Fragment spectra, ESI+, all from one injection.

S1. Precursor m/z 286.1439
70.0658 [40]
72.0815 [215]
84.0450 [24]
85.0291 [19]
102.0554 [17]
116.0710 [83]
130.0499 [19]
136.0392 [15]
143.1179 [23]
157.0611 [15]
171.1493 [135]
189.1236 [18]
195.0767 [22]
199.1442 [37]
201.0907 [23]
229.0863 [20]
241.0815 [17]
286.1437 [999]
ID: Ion formula probably C17H20NO3+. Confidence 0.51. RT = 29 s

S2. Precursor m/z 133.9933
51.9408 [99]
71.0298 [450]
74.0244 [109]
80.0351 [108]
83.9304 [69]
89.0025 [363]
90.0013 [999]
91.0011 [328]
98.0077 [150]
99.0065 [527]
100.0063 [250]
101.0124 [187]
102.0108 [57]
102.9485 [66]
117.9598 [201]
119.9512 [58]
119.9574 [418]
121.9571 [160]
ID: Precursor loses H2S to 100.0063. No formula scored well. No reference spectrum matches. RT = 504 s

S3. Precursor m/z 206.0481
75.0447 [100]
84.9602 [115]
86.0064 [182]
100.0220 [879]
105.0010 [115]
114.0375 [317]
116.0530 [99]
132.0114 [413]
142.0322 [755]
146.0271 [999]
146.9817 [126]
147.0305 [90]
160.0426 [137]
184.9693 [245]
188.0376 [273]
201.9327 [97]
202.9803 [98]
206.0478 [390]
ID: Precursor loses H2O to 188.0376, CH2O2 to 160.0426, C2H4O2 to 146.0271, CH2O2 + H2O to 142.0322. Likely formula C7H11NO4S ([M+H]+, ion C7H12NO4S+). Class: Carboxylic acids and derivatives. Confidence 0.83. RT = 51 s.
Chance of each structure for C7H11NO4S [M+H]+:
CC(C(=O)O)C1NC(C(=O)O)CS1 (in silico) (9%)
CC(=O)C(O)C1NC(C(=O)O)CS1 (in silico) (6%)
something else (85%)

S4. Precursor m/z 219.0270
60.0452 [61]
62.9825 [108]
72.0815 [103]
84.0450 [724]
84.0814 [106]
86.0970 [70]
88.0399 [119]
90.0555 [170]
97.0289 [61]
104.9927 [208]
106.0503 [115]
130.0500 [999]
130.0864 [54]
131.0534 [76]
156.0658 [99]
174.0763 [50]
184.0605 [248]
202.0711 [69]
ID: Low-mass fragments fit 130.0500 C5H8NO3+, 97.0289 C5H5O2+, 90.0555 C3H8NO2+, 88.0399 C3H6NO2+, 84.0450 C4H6NO+. No formula scored well. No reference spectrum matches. RT = 16 s

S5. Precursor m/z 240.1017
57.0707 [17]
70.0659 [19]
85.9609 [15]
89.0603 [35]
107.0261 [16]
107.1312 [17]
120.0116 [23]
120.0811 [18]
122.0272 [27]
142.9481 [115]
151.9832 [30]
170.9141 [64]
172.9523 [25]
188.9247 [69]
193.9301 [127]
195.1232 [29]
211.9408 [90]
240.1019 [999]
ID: Low-mass fragments fit 120.0811 C8H10N+, 89.0603 C4H9O2+. No formula scored well. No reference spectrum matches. RT = 32 s

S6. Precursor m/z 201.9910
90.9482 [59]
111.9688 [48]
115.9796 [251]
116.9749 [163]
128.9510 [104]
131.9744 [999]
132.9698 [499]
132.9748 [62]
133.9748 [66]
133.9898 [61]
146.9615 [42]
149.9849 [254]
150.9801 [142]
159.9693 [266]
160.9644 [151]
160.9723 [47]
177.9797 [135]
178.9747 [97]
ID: Reads as inorganic or metal-containing ion. Confidence 0.80. RT = 515 s

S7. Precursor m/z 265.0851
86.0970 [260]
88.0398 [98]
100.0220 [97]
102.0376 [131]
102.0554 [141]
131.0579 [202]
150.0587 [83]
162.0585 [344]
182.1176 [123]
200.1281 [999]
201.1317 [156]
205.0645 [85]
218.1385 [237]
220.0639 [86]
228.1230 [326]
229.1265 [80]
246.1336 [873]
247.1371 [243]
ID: Likely formula C9H16N2O5S ([M+H]+, ion C9H17N2O5S+). Some main peaks are unassigned, so the spectrum may be mixed. RT = 26 s

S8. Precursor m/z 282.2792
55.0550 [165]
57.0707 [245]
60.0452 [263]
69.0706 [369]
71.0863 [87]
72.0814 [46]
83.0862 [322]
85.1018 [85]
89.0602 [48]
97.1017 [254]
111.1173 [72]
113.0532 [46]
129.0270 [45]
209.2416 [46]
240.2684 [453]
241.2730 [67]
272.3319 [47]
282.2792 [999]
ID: Precursor loses C2H2O to 240.2684. The ion is C18H36NO+. Confidence 1.00. RT = 492 s.
Chance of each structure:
N-[(E)-hexadec-2-enyl]acetamide, CCCCCCCCCCCCCC=CCNC(C)=O as [M+H]+ (26%)
N-[(2S,3R)-3-hydroxyhexadecan-2-yl]acetamide, CCCCCCCCCCCCCC(O)C(C)NC(C)=O as [M+H-H2O]+ (8%)
something else (66%)

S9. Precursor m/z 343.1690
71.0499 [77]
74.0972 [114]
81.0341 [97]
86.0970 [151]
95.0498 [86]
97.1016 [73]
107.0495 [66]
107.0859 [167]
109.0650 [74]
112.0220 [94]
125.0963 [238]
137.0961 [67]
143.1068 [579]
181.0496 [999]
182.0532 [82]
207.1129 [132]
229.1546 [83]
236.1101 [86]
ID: Low-mass fragments fit 143.1068 C8H15O2+, 125.0963 C8H13O+, 109.0650 C7H9O+, 107.0859 C8H11+, 95.0498 C6H7O+, 86.0970 C5H12N+, 81.0341 C5H5O+, 74.0972 C4H12N+. No formula scored well. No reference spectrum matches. RT = 160 s

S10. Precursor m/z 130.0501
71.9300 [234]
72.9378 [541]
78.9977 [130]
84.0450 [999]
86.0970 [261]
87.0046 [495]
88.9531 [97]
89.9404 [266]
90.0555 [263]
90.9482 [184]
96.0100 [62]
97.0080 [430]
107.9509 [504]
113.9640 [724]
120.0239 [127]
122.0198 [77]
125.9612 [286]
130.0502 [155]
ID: Precursor loses CH2O2 to 84.0450. The ion is C5H8NO3+. Possibly formed in the source. Some main peaks are unassigned, so the spectrum may be mixed. RT = 68 s

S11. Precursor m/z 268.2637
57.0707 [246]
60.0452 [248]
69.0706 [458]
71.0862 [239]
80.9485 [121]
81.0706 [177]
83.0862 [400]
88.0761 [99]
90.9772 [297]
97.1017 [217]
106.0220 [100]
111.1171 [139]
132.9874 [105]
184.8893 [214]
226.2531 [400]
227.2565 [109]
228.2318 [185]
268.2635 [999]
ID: Precursor loses C2H2O to 226.2531. The ion is C17H34NO+. A better scan would help confirm this. Confidence 0.98. RT = 404 s.
Chance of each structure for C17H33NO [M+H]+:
N-[(E)-pentadec-2-enyl]acetamide, CCCCCCCCCCCCC=CCNC(C)=O (11%)
something else (89%)

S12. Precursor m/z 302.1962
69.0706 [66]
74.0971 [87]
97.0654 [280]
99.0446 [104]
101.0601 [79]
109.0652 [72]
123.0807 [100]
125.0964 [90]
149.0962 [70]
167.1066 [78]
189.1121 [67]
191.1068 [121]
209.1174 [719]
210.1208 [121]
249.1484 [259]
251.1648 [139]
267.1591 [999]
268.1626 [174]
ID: Precursor loses H2O + NH3 to 267.1591. Likely formula C15H24O5 ([M+NH4]+, ion C15H28NO5+). RT = 179 s

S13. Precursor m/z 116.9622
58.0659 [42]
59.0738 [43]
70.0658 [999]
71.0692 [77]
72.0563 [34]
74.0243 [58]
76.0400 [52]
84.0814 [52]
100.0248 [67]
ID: No formula scored well. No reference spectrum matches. RT = 14 s

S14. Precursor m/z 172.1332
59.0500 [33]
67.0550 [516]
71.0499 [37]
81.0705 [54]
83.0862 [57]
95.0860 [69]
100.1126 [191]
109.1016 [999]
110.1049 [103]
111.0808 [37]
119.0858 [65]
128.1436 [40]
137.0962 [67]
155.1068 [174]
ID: Precursor loses NH3 to 155.1068. Likely formula C9H14O2 ([M+NH4]+, ion C9H18NO2+). Confidence 0.90. RT = 362 s

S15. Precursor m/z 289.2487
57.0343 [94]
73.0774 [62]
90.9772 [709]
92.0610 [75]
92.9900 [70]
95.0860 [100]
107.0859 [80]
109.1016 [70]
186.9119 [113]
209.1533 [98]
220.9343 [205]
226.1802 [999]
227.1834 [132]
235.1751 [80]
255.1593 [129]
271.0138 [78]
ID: Low-mass fragments fit 109.1016 C8H13+, 95.0860 C7H11+. No formula scored well. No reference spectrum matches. RT = 229 s

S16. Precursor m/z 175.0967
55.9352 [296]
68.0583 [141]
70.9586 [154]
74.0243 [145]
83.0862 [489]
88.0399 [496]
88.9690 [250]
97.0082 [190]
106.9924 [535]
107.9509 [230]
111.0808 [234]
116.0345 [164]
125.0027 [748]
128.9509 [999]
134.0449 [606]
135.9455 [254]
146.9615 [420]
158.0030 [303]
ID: Precursor loses CH2O2 + H2O to 111.0808. The ion is C8H15O4+. A better scan would help confirm this. Some main peaks are unassigned, so the spectrum may be mixed. RT = 160 s

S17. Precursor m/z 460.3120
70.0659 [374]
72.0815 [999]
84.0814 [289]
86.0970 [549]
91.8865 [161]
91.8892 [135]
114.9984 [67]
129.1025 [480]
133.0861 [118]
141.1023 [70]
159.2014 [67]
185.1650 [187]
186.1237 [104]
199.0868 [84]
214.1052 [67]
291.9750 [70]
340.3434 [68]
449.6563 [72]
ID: Low-mass fragments fit 141.1023 C7H13N2O+, 133.0861 C6H13O3+, 129.1025 C6H13N2O+, 86.0970 C5H12N+, 84.0814 C5H10N+, 72.0815 C4H10N+. No formula scored well. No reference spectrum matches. RT = 151 s

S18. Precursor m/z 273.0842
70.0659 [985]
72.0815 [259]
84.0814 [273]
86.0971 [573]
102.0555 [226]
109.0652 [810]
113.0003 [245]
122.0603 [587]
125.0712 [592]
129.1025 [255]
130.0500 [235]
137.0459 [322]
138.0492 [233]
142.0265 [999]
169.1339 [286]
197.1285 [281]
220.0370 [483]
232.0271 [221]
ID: Low-mass fragments fit 137.0459 C5H5N4O+, 129.1025 C6H13N2O+, 125.0712 C6H9N2O+, 122.0603 C7H8NO+, 109.0652 C7H9O+, 86.0971 C5H12N+, 84.0814 C5H10N+, 72.0815 C4H10N+. No formula scored well. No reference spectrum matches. RT = 21 s

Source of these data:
Organism or sample type: Homo sapiens
MS platform: Q Exactive
Study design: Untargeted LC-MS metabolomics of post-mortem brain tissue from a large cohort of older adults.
Material: brain tissue
Title: ROSMAP - U19-600 LCMS Metabolomics Sample Cohort
